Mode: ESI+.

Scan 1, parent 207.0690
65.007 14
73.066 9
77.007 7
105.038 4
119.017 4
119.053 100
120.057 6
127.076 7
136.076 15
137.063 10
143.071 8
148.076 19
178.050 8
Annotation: Ion formula probably C8H15O4S+. RT = 2.0 min.
Peak formulas, by exact mass: 137.063 = C5H13O2S+ (loss of C3H2O2) | 127.076 = C7H11O2+ (loss of CH4O2S) | 119.053 = C5H11OS+ (loss of C3H4O3) | 119.017 = C4H7O2S+ (loss of C4H8O2) | 105.038 = C4H9OS+ (loss of C4H6O3) | 77.007 = C2H5OS+ (loss of C6H10O3) | 73.066 = C4H9O+ (loss of C4H6O3S) | 65.007 = CH5OS+ (loss of C7H10O3)

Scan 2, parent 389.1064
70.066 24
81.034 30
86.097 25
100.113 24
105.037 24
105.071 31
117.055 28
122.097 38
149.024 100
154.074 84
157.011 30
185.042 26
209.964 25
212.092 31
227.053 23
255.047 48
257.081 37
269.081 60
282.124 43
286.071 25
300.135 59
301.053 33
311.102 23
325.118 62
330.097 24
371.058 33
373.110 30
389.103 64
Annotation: Low-mass fragments fit 122.097 C8H12N+, 117.055 C5H9O3+, 105.071 C8H9+, 100.113 C6H14N+, 86.097 C5H12N+, 81.034 C5H5O+. Often a marker: 86.097 (leucine or isoleucine immonium); isomers are possible. RT = 2.0 min

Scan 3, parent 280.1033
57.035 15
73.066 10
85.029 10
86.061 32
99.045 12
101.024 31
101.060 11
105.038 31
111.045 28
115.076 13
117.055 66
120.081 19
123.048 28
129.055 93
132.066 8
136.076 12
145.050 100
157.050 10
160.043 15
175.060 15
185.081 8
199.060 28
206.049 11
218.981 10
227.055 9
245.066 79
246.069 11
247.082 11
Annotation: Ion formula probably C10H18NO8+. This scan alone may not settle the call. RT = 2.0 min.
Peak formulas, by exact mass: 245.066 = C10H13O7+ (loss of H2O + NH3) | 227.055 = C10H11O6+ (loss of 2 H2O + NH3) | 199.060 = C9H11O5+ (loss of CH7NO3) | 185.081 = C9H13O4+ (loss of CH5NO4) | 175.060 = C7H11O5+ (loss of C3H7NO3) | 157.050 = C7H9O4+ (loss of C3H9NO4) | 145.050 = C6H9O4+ (loss of C4H9NO4) | 129.055 = C6H9O3+ (loss of C4H9NO5) | 117.055 = C5H9O3+ (loss of C5H9NO5) | 115.076 = C6H11O2+ (loss of C4H7NO6) | 111.045 = C6H7O2+ (loss of C4H11NO6) | 101.060 = C5H9O2+ (loss of C5H9NO6) | 101.024 = C4H5O3+ (loss of C6H13NO5) | 99.045 = C5H7O2+ (loss of C5H11NO6) | 85.029 = C4H5O2+ (loss of C6H13NO6) | 73.066 = C4H9O+ | 57.035 = C3H5O+

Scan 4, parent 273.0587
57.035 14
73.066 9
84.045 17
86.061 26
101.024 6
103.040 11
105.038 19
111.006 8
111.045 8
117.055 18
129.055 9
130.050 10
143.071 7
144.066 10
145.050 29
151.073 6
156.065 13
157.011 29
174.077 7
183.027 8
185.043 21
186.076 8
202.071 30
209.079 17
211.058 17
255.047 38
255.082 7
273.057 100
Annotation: Neutral losses: C6H10O5 to 111.006. Low-mass fragments fit 130.050 C5H8NO3+, 129.055 C6H9O3+, 117.055 C5H9O3+, 111.045 C6H7O2+, 103.040 C4H7O3+, 101.024 C4H5O3+, 86.061 C4H8NO+, 84.045 C4H6NO+. Often a marker: 84.045 (glutamate or glutamine fragment); isomers are possible. RT = 2.0 min

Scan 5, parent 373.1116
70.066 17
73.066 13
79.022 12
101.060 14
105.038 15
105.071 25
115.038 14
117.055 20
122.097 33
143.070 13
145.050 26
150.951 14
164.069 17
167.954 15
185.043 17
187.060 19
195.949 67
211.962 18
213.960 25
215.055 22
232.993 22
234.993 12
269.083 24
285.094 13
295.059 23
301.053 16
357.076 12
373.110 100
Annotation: Low-mass fragments fit 122.097 C8H12N+, 117.055 C5H9O3+, 105.071 C8H9+, 101.060 C5H9O2+, 73.066 C4H9O+. RT = 2.0 min

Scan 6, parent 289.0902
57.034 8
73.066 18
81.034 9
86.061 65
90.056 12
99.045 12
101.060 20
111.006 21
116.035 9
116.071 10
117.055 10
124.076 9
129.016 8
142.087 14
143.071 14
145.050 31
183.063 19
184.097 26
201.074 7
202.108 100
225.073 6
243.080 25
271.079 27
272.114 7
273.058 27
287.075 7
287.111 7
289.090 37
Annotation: Low-mass fragments fit 142.087 C7H12NO2+, 124.076 C7H10NO+, 117.055 C5H9O3+, 116.071 C5H10NO2+, 116.035 C4H6NO3+, 101.060 C5H9O2+, 99.045 C5H7O2+, 90.056 C3H8NO2+, 86.061 C4H8NO+, 81.034 C5H5O+, 57.034 C3H5O+. RT = 2.0 min

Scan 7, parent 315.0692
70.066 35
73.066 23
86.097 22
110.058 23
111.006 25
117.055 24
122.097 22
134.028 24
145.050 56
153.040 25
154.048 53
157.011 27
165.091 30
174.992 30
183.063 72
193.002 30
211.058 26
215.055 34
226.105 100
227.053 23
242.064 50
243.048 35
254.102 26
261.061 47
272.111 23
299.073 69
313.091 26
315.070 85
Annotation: Low-mass fragments fit 117.055 C5H9O3+, 86.097 C5H12N+. Often a marker: 86.097 (leucine or isoleucine immonium); isomers are possible. RT = 2.0 min

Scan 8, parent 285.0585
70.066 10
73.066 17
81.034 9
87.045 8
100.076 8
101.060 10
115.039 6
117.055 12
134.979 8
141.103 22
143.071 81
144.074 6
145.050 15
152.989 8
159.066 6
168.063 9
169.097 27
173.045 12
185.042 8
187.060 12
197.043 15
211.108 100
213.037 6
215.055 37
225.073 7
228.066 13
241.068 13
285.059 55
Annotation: Low-mass fragments fit 117.055 C5H9O3+, 115.039 C5H7O3+, 101.060 C5H9O2+, 87.045 C4H7O2+, 81.034 C5H5O+. RT = 2.1 min

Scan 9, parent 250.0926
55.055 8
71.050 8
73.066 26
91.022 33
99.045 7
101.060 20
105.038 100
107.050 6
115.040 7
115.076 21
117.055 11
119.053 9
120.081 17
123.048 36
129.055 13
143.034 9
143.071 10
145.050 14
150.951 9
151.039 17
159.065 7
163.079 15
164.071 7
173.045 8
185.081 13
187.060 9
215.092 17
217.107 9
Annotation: Low-mass fragments fit 129.055 C6H9O3+, 117.055 C5H9O3+, 115.076 C6H11O2+, 115.040 C5H7O3+, 101.060 C5H9O2+, 99.045 C5H7O2+. Formula candidates: C10H20NO2S2+ (score 0.08, explains 45%). RT = 2.0 min

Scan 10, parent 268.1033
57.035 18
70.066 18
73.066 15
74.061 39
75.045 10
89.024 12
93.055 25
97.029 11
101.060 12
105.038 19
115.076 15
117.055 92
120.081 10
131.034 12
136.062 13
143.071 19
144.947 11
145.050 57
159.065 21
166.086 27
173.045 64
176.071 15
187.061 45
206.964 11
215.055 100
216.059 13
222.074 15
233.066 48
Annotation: Neutral losses: C5H8O4 to 136.062. Low-mass fragments fit 136.062 C5H6N5+, 131.034 C5H7O4+, 117.055 C5H9O3+, 101.060 C5H9O2+, 93.055 C3H9O3+, 89.024 C3H5O3+. RT = 2.0 min

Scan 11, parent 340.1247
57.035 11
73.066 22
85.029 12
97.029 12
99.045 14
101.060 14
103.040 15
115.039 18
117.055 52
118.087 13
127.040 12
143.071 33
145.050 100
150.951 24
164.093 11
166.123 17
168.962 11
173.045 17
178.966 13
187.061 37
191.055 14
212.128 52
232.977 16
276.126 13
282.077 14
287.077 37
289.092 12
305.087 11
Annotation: Ion formula probably C12H22NO10+. This scan alone may not settle the call. RT = 2.0 min.
Peak formulas, by exact mass: 305.087 = C12H17O9+ (loss of H2O + NH3) | 287.077 = C12H15O8+ (loss of 2 H2O + NH3) | 191.055 = C7H11O6+ (loss of C5H11NO4) | 187.061 = C8H11O5+ (loss of C4H11NO5) | 173.045 = C7H9O5+ (loss of C5H13NO5) | 168.962 = C2HO9+ (loss of C10H21NO) | 166.123 = C10H16NO+ (loss of C2H6O9) | 164.093 = C6H14NO4+ (loss of C6H8O6) | 145.050 = C6H9O4+ (loss of C6H13NO6) | 127.040 = C6H7O3+ | 117.055 = C5H9O3+ | 115.039 = C5H7O3+ | 103.040 = C4H7O3+ | 101.060 = C5H9O2+ | 99.045 = C5H7O2+ | 97.029 = C5H5O2+ | 85.029 = C4H5O2+ | 73.066 = C4H9O+ | 57.035 = C3H5O+

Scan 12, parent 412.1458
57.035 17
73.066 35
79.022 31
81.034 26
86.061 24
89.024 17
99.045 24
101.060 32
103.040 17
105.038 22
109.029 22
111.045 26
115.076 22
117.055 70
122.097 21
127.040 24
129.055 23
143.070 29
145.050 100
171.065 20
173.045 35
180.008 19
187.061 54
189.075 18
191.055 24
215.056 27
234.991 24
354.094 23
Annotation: Low-mass fragments fit 129.055 C6H9O3+, 127.040 C6H7O3+, 122.097 C8H12N+, 117.055 C5H9O3+, 115.076 C6H11O2+, 111.045 C6H7O2+, 109.029 C6H5O2+, 103.040 C4H7O3+, 101.060 C5H9O2+, 99.045 C5H7O2+, 89.024 C3H5O3+, 86.061 C4H8NO+, 81.034 C5H5O+. RT = 2.0 min

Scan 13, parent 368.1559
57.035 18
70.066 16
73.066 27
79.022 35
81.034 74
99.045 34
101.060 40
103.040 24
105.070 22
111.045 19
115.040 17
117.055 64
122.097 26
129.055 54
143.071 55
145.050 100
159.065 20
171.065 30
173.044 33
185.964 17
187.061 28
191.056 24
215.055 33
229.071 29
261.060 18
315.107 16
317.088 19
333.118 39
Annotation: Ion formula probably C14H26NO10+. RT = 2.0 min.
Peak formulas, by exact mass: 315.107 = C14H19O8+ (loss of 2 H2O + NH3) | 191.056 = C7H11O6+ (loss of C7H15NO4) | 187.061 = C8H11O5+ (loss of C6H15NO5) | 173.044 = C7H9O5+ (loss of C7H17NO5) | 171.065 = C8H11O4+ (loss of C6H15NO6) | 159.065 = C7H11O4+ | 145.050 = C6H9O4+ | 129.055 = C6H9O3+ | 117.055 = C5H9O3+ | 115.040 = C5H7O3+ | 111.045 = C6H7O2+ | 105.070 = C8H9+ | 103.040 = C4H7O3+ | 101.060 = C5H9O2+ | 99.045 = C5H7O2+ | 81.034 = C5H5O+ | 73.066 = C4H9O+ | 57.035 = C3H5O+

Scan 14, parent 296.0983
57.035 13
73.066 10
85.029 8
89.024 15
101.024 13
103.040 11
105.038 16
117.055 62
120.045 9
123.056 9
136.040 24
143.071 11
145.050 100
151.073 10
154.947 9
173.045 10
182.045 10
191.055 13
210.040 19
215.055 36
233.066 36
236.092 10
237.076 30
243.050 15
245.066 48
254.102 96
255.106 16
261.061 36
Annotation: Ion formula probably C10H18NO9+. This scan alone may not settle the call. RT = 2.0 min.
Peak formulas, by exact mass: 261.061 = C10H13O8+ (loss of H2O + NH3) | 243.050 = C10H11O7+ (loss of 2 H2O + NH3) | 233.066 = C9H13O7+ (loss of CH5NO2) | 215.055 = C9H11O6+ (loss of CH7NO3) | 210.040 = C9H8NO5+ (loss of CH10O4) | 191.055 = C7H11O6+ (loss of C3H7NO3) | 182.045 = C8H8NO4+ (loss of C2H10O5) | 173.045 = C7H9O5+ (loss of C3H9NO4) | 145.050 = C6H9O4+ (loss of C4H9NO5) | 117.055 = C5H9O3+ (loss of C5H9NO6) | 103.040 = C4H7O3+ (loss of C6H11NO6) | 101.024 = C4H5O3+ (loss of C6H13NO6) | 89.024 = C3H5O3+ | 85.029 = C4H5O2+ | 73.066 = C4H9O+ | 57.035 = C3H5O+

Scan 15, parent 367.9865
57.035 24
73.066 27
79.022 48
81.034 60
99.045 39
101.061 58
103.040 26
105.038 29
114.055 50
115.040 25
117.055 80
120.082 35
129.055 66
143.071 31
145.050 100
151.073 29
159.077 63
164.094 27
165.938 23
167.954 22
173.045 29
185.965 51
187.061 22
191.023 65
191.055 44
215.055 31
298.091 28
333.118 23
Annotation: Low-mass fragments fit 164.094 C7H10N5+, 159.077 C6H11N2O3+, 129.055 C6H9O3+, 120.082 C8H10N+, 117.055 C5H9O3+, 115.040 C5H7O3+, 114.055 C5H8NO2+, 103.040 C4H7O3+, 101.061 C5H9O2+, 99.045 C5H7O2+, 81.034 C5H5O+. Often a marker: 120.082 (phenylalanine immonium); isomers are possible. Formula candidates: C12H11NNaO7S2+ (score 0.35, explains 77%); C9H12N3O7P2S+ (score 0.21, explains 83%). RT = 1.9 min

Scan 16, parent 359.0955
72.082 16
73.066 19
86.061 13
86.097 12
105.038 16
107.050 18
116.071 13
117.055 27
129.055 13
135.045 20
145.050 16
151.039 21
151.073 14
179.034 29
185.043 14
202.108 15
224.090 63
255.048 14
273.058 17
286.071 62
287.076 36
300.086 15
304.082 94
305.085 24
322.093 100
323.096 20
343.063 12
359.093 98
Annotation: Low-mass fragments fit 129.055 C6H9O3+, 117.055 C5H9O3+, 116.071 C5H10NO2+, 107.050 C7H7O+, 86.097 C5H12N+, 86.061 C4H8NO+. RT = 1.9 min

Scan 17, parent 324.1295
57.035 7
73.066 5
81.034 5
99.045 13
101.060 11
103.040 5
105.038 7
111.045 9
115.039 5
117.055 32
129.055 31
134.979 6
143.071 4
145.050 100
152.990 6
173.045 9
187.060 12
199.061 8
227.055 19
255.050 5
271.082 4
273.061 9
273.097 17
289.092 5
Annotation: Low-mass fragments fit 129.055 C6H9O3+, 117.055 C5H9O3+, 111.045 C6H7O2+, 103.040 C4H7O3+, 101.060 C5H9O2+, 99.045 C5H7O2+, 81.034 C5H5O+. RT = 2.0 min

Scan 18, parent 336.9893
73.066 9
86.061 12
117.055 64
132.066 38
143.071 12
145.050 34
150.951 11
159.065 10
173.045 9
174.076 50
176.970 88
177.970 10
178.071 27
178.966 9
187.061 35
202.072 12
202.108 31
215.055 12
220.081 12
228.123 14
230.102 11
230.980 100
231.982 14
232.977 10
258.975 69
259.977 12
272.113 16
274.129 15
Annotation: Reads as inorganic or metal-containing ion. This scan alone may not settle the call. RT = 2.0 min

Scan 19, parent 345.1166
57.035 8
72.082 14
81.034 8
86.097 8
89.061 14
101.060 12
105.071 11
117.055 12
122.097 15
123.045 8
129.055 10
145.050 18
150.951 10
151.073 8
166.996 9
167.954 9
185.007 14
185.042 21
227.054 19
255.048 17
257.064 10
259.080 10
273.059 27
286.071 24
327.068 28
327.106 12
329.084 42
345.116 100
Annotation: Low-mass fragments fit 129.055 C6H9O3+, 123.045 C7H7O2+, 122.097 C8H12N+, 117.055 C5H9O3+, 105.071 C8H9+, 101.060 C5H9O2+, 89.061 C4H9O2+, 86.097 C5H12N+, 81.034 C5H5O+. Often a marker: 89.061 (polyethylene glycol unit), 86.097 (leucine or isoleucine immonium); isomers are possible. RT = 2.0 min

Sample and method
Species: Fusarium fujikuroi
Acquired on: Q Exactive
Study design: Fusarium fujikuroi was grown in high- or low-nitrogen ICI medium, with or without conditioned medium from Ralstonia solanacearum GMI1000 or its ralsolamycin-deficient ΔrmyA mutant. The study asks how the bacterial lipopeptide ralsolamycin changes fungal secondary metabolite production.
Sample metadata: material: culture extract; medium: high-nitrogen ICI medium (60 mM NH4NO3); treatment: conditioned medium of R. solanacearum GMI1000 (ralsolamycin producer)
Title: Fusarium
MassIVE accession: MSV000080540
